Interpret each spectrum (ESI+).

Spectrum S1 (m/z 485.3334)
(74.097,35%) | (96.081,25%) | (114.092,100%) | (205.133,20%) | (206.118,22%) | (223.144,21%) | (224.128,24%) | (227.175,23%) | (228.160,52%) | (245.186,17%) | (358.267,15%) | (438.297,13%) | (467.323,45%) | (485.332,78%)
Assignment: Peaks explained: 467.323 C24H43N4O5+, 228.160 C12H22NO3+, 114.092 C6H12NO+, 74.097 C4H12N+. Tentative composition C24H45N4O6+. (p = 0.54). Elutes at 168 s.

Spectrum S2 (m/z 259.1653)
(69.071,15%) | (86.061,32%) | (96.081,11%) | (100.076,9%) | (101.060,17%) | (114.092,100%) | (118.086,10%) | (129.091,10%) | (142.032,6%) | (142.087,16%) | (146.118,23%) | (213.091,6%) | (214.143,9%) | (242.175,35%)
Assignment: Ion C12H23N2O4+, likely [M+H]+ of C12H22N2O4; structure open. Likely class: Carboxylic acids and derivatives. (p = 0.85). Elutes at 166 s.

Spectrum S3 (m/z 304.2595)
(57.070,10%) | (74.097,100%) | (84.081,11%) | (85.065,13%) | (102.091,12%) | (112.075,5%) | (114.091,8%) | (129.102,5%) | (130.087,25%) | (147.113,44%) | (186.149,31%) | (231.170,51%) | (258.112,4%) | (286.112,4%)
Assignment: Small ions: 147.113 C6H15N2O2+, 130.087 C6H12NO2+, 114.091 C6H12NO+, 102.091 C5H12NO+, 85.065 C5H9O+, 84.081 C5H10N+, 74.097 C4H12N+, 57.070 C4H9+. Elutes at 163 s.

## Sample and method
Source given for the study: environmental samples
Instrument: Q Exactive HF
Preparation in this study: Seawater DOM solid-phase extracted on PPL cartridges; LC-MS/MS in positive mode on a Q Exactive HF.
Material: seawater dissolved organic matter
Method: LC-MS/MS positive mode, Q Exactive HF
Extract: PPL solid-phase extraction
Setting: incubation experiment E1
Data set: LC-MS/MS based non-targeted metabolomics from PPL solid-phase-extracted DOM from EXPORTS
